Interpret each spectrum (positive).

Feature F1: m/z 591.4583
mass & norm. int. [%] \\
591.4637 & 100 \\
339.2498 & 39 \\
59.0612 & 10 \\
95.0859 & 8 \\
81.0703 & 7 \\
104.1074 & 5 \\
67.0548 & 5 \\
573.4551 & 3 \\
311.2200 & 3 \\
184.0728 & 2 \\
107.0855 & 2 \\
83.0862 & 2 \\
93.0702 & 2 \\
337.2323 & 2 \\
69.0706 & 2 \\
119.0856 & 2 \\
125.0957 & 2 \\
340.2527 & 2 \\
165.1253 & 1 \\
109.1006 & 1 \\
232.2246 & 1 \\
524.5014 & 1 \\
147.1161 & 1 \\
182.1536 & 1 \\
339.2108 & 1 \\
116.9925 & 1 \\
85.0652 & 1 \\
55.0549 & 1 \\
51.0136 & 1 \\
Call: Small ions: 107.0855 C8H11+, 104.1074 C5H14NO+, 95.0859 C7H11+, 93.0702 C7H9+, 83.0862 C6H11+, 81.0703 C6H9+, 67.0548 C5H7+. Retention 7.0 min.

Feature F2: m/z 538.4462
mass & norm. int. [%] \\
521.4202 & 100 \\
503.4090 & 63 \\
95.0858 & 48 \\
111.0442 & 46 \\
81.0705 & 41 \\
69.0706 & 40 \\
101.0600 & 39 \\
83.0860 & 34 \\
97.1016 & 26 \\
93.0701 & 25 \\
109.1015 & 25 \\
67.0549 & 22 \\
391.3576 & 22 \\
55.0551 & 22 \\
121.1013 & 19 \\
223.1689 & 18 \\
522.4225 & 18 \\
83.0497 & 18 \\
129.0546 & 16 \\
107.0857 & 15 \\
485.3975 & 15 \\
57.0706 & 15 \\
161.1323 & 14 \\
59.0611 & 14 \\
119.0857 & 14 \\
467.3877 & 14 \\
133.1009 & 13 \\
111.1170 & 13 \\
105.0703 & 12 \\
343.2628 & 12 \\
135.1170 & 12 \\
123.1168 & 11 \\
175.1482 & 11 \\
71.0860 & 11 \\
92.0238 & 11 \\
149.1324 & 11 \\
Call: Tentative composition C32H60NO5+. This scan alone may not settle the call. Confidence 0.71. Retention 7.0 min.
Peaks:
- 521.4202 C32H57O5+
- 503.4090 C32H55O4+
- 391.3576 C26H47O2+
- 223.1689 C14H23O2+
- 175.1482 C13H19+
- 161.1323 C12H17+
- 149.1324 C11H17+
- 135.1170 C10H15+
- 133.1009 C10H13+
- 129.0546 C6H9O3+
- 123.1168 C9H15+
- 121.1013 C9H13+
- 119.0857 C9H11+
- 111.1170 C8H15+
- 111.0442 C6H7O2+
- 109.1015 C8H13+
- 107.0857 C8H11+
- 105.0703 C8H9+
- 101.0600 C5H9O2+
- 97.1016 C7H13+
- 95.0858 C7H11+
- 93.0701 C7H9+
- 83.0860 C6H11+
- 83.0497 C5H7O+
- 81.0705 C6H9+
- 71.0860 C5H11+
- 69.0706 C5H9+
- 67.0549 C5H7+
- 57.0706 C4H9+
- 55.0551 C4H7+

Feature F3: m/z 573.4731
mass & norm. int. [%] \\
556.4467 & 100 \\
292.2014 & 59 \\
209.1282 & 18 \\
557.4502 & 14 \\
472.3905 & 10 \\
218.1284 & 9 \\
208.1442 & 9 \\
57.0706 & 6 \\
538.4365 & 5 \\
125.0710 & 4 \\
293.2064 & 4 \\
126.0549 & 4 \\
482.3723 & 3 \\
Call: Ion C34H61N4O3+, likely [M+NH4]+ of C34H57N3O3; structure open. Retention 7.0 min.

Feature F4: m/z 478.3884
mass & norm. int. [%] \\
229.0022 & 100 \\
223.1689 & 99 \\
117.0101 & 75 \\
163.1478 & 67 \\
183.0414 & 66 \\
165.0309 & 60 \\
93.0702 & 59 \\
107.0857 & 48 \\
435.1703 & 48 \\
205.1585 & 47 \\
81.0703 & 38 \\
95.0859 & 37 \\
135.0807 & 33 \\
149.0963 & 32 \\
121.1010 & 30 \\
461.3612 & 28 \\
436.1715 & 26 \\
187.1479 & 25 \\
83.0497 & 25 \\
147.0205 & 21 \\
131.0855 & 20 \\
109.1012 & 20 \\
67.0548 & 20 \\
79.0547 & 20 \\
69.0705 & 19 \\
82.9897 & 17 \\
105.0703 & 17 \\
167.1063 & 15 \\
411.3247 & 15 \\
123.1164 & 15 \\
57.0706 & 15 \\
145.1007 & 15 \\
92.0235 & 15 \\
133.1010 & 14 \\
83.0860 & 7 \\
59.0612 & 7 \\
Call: Tentative composition C29H52NO4+. Confidence 0.74. Retention 7.0 min.
Peaks:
- 223.1689 C14H23O2+
- 205.1585 C14H21O+
- 187.1479 C14H19+
- 167.1063 C10H15O2+
- 163.1478 C12H19+
- 149.0963 C10H13O+
- 145.1007 C11H13+
- 135.0807 C9H11O+
- 133.1010 C10H13+
- 131.0855 C10H11+
- 123.1164 C9H15+
- 121.1010 C9H13+
- 109.1012 C8H13+
- 107.0857 C8H11+
- 105.0703 C8H9+
- 95.0859 C7H11+
- 93.0702 C7H9+
- 83.0860 C6H11+
- 83.0497 C5H7O+
- 81.0703 C6H9+
- 79.0547 C6H7+
- 69.0705 C5H9+
- 67.0548 C5H7+
- 57.0706 C4H9+

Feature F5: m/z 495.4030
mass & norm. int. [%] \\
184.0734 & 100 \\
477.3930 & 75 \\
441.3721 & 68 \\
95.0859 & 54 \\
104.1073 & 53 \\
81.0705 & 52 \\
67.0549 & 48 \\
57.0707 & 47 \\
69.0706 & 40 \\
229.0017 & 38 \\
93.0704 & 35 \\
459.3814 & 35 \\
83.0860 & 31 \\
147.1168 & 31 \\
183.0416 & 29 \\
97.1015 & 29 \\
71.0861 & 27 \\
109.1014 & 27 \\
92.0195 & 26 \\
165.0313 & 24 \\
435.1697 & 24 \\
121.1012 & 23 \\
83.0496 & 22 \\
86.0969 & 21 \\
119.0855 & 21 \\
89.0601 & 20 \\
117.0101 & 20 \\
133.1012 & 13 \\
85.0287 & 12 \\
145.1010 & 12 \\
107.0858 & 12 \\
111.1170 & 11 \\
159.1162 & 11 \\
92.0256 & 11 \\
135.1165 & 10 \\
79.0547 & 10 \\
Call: Mass differences fit H2O to 477.3930, 3 H2O to 441.3721. Small ions: 147.1168 C11H15+, 133.1012 C10H13+, 121.1012 C9H13+, 119.0855 C9H11+, 111.1170 C8H15+, 109.1014 C8H13+, 107.0858 C8H11+, 104.1073 C5H14NO+, 97.1015 C7H13+, 95.0859 C7H11+, 93.0704 C7H9+, 89.0601 C4H9O2+, 86.0969 C5H12N+, 85.0287 C4H5O2+, 83.0860 C6H11+, 83.0496 C5H7O+, 81.0705 C6H9+, 79.0547 C6H7+, 71.0861 C5H11+, 67.0549 C5H7+. Often a marker: 104.1073 (choline), 89.0601 (polyethylene glycol unit); isomers are possible. Retention 7.0 min.

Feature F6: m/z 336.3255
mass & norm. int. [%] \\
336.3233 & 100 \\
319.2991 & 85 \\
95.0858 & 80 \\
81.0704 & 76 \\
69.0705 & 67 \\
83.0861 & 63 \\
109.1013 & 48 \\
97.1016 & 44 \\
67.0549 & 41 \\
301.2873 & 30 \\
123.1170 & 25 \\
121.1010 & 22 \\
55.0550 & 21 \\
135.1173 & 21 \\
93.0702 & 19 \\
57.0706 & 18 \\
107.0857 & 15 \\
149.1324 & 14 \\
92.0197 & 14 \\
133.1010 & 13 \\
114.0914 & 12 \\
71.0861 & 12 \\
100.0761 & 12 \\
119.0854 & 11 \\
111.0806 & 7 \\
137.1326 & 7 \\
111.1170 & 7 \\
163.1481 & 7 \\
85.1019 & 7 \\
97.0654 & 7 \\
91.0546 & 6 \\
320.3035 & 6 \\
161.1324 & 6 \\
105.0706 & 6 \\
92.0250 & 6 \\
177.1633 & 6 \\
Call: Mass differences fit NH3 to 319.2991. Small ions: 163.1481 C12H19+, 149.1324 C11H17+, 137.1326 C10H17+, 135.1173 C10H15+, 133.1010 C10H13+, 123.1170 C9H15+, 121.1010 C9H13+, 119.0854 C9H11+, 114.0914 C6H12NO+, 111.1170 C8H15+, 111.0806 C7H11O+, 109.1013 C8H13+, 107.0857 C8H11+, 105.0706 C8H9+, 100.0761 C5H10NO+, 97.1016 C7H13+, 97.0654 C6H9O+, 95.0858 C7H11+, 93.0702 C7H9+, 92.0250 C4H2N3+, 91.0546 C7H7+, 85.1019 C6H13+, 83.0861 C6H11+, 81.0704 C6H9+, 71.0861 C5H11+, 69.0705 C5H9+, 67.0549 C5H7+, 57.0706 C4H9+. Retention 7.0 min.

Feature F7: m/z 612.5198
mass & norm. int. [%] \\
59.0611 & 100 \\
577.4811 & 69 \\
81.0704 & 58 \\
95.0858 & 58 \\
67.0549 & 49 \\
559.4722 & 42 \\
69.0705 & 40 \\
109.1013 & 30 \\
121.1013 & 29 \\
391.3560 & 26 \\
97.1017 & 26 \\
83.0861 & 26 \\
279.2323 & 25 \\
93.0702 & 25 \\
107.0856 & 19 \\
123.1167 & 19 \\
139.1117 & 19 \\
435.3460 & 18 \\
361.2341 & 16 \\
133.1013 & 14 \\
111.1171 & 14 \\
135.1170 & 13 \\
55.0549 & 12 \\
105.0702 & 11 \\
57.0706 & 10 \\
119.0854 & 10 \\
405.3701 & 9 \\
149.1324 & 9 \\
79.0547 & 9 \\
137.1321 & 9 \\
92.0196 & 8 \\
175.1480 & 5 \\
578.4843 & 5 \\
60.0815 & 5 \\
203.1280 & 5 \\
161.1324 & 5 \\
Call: Tentative composition C36H70NO6+. Confidence 0.53. Retention 7.0 min.
Peaks:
- 559.4722 C36H63O4+
- 279.2323 C18H31O2+
- 203.1280 C10H19O4+
- 175.1480 C13H19+
- 161.1324 C12H17+
- 149.1324 C11H17+
- 139.1117 C9H15O+
- 137.1321 C10H17+
- 135.1170 C10H15+
- 133.1013 C10H13+
- 123.1167 C9H15+
- 121.1013 C9H13+
- 119.0854 C9H11+
- 111.1171 C8H15+
- 109.1013 C8H13+
- 107.0856 C8H11+
- 105.0702 C8H9+
- 97.1017 C7H13+
- 95.0858 C7H11+
- 93.0702 C7H9+
- 83.0861 C6H11+
- 81.0704 C6H9+
- 79.0547 C6H7+
- 69.0705 C5H9+
- 67.0549 C5H7+
- 57.0706 C4H9+
- 55.0549 C4H7+

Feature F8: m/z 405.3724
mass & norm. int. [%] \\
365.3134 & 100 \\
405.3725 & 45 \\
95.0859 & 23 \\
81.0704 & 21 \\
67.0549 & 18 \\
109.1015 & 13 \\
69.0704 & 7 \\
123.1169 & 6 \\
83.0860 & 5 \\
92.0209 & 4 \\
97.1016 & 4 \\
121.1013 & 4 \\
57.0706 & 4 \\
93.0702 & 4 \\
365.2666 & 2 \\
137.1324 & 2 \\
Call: Tentative composition C27H49O2+. Retention 7.0 min.

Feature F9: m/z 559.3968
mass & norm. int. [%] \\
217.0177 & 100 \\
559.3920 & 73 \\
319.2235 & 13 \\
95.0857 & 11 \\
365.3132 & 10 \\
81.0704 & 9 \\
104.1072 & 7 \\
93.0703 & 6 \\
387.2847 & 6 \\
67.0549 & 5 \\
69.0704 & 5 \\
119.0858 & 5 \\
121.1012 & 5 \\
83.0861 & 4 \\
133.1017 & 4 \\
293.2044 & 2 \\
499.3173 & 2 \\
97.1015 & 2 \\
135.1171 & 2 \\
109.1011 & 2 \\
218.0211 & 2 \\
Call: Small ions: 104.1072 C5H14NO+, 95.0857 C7H11+, 93.0703 C7H9+, 81.0704 C6H9+, 69.0704 C5H9+, 67.0549 C5H7+. Retention 7.0 min.

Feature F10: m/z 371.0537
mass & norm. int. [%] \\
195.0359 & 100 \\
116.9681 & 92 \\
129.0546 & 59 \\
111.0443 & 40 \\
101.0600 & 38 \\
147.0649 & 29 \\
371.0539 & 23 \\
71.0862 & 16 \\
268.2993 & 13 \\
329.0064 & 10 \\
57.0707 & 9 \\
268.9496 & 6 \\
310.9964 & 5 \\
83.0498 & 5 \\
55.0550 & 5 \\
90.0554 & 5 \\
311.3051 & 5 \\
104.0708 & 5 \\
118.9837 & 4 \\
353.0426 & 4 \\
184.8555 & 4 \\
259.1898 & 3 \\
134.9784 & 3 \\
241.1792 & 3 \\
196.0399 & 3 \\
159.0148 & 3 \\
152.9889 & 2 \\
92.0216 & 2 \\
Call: Likely metal adduct ion. This scan alone may not settle the call. Confidence 0.76. Retention 7.0 min.

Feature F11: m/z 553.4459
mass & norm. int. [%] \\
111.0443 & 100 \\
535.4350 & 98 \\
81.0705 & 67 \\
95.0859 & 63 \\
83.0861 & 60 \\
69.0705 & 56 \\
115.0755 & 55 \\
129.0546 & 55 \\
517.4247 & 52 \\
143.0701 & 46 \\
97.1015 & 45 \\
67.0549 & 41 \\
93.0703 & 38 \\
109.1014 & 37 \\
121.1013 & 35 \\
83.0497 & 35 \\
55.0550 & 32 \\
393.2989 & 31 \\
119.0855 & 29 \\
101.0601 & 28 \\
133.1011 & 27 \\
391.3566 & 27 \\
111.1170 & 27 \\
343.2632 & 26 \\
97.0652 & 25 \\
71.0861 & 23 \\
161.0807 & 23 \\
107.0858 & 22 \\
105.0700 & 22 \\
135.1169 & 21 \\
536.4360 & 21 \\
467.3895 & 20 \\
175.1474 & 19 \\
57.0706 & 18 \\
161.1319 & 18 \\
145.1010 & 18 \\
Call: Small ions: 145.1010 C11H13+, 135.1169 C10H15+, 133.1011 C10H13+, 129.0546 C6H9O3+, 121.1013 C9H13+, 119.0855 C9H11+, 115.0755 C6H11O2+, 111.1170 C8H15+, 111.0443 C6H7O2+, 109.1014 C8H13+, 107.0858 C8H11+, 105.0700 C8H9+, 101.0601 C5H9O2+, 97.1015 C7H13+, 97.0652 C6H9O+, 95.0859 C7H11+, 93.0703 C7H9+, 83.0861 C6H11+, 83.0497 C5H7O+, 81.0705 C6H9+, 71.0861 C5H11+, 69.0705 C5H9+, 67.0549 C5H7+. Retention 7.0 min.

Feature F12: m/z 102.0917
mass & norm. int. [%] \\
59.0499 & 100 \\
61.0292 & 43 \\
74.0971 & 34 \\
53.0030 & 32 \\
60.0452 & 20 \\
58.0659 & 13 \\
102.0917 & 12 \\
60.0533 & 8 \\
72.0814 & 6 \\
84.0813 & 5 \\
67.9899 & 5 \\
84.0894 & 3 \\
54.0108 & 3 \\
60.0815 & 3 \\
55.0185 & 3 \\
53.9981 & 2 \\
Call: Tentative composition C5H12NO+. Confidence 0.90. Retention 7.0 min.
Peaks:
- 102.0917 C5H12NO+ (precursor)
- 84.0813 C5H10N+
- 74.0971 C4H12N+
- 72.0814 C4H10N+
- 60.0452 C2H6NO+
- 59.0499 C3H7O+
- 58.0659 C3H8N+

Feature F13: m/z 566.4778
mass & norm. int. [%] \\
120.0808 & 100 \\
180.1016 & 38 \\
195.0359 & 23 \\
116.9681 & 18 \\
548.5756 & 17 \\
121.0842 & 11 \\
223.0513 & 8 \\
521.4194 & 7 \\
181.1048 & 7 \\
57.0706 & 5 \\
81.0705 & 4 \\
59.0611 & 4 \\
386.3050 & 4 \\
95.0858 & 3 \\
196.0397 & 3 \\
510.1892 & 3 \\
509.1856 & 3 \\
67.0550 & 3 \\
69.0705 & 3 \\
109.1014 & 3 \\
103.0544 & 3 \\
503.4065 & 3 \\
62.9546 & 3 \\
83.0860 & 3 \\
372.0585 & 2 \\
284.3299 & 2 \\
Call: Tentative composition C34H64NO5+. This scan alone may not settle the call. Confidence 0.72. Retention 7.1 min.
Peaks:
- 180.1016 C10H14NO2+
- 81.0705 C6H9+
- 57.0706 C4H9+

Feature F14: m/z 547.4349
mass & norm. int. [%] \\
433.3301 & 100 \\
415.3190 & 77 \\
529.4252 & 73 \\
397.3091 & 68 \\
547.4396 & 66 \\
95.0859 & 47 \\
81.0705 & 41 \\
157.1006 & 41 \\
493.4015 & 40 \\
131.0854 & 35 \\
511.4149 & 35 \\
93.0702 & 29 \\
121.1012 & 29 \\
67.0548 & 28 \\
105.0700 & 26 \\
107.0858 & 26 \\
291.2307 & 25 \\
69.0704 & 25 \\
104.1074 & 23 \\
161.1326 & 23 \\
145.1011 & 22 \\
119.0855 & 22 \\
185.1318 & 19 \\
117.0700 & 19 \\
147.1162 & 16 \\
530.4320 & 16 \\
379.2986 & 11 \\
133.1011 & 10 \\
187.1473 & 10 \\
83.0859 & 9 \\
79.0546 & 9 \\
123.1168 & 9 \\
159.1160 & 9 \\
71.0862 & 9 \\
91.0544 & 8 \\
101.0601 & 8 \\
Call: Tentative composition C34H59O5+. Confidence 0.52. Retention 7.1 min.
Peaks:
- 547.4396 C34H59O5+ (precursor)
- 529.4252 C34H57O4+
- 511.4149 C34H55O3+
- 161.1326 C12H17+
- 157.1006 C12H13+
- 145.1011 C11H13+
- 133.1011 C10H13+
- 131.0854 C10H11+
- 123.1168 C9H15+
- 121.1012 C9H13+
- 119.0855 C9H11+
- 117.0700 C9H9+
- 107.0858 C8H11+
- 105.0700 C8H9+
- 101.0601 C5H9O2+
- 95.0859 C7H11+
- 93.0702 C7H9+
- 91.0544 C7H7+
- 83.0859 C6H11+
- 81.0705 C6H9+
- 79.0546 C6H7+
- 71.0862 C5H11+
- 69.0704 C5H9+
- 67.0548 C5H7+

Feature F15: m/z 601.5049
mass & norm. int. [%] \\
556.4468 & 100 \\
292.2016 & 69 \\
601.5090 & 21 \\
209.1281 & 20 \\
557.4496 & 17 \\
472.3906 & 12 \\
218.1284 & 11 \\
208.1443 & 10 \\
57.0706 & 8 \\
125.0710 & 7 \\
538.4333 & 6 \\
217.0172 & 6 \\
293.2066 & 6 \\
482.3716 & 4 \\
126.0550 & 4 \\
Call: Small ions: 125.0710 C6H9N2O+, 57.0706 C4H9+. Retention 7.1 min.

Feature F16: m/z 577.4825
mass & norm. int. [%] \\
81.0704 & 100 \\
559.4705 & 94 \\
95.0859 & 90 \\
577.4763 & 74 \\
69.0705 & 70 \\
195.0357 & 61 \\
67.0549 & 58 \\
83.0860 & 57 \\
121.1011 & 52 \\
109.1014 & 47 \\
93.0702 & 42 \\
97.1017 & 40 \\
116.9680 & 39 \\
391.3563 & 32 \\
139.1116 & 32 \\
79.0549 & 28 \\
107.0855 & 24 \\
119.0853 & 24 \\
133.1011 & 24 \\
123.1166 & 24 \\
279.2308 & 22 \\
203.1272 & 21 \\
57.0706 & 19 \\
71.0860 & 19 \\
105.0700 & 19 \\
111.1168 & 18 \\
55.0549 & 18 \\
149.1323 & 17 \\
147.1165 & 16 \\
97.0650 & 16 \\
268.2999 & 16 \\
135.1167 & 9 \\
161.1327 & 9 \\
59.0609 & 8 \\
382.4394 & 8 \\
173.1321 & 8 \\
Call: Small ions: 161.1327 C12H17+, 149.1323 C11H17+, 135.1167 C10H15+, 133.1011 C10H13+, 121.1011 C9H13+, 119.0853 C9H11+, 111.1168 C8H15+, 109.1014 C8H13+, 107.0855 C8H11+, 105.0700 C8H9+, 97.1017 C7H13+, 97.0650 C6H9O+, 95.0859 C7H11+, 93.0702 C7H9+, 83.0860 C6H11+, 81.0704 C6H9+, 79.0549 C6H7+, 71.0860 C5H11+, 69.0705 C5H9+, 67.0549 C5H7+, 59.0609 C2H7N2+, 57.0706 C4H9+, 55.0549 C4H7+. Retention 7.1 min.

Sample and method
Species: Homo sapiens
MS platform: Q-Exactive MS
Study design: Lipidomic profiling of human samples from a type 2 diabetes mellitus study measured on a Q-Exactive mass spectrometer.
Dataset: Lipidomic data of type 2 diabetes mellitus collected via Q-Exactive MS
Tags: metabolomics
MassIVE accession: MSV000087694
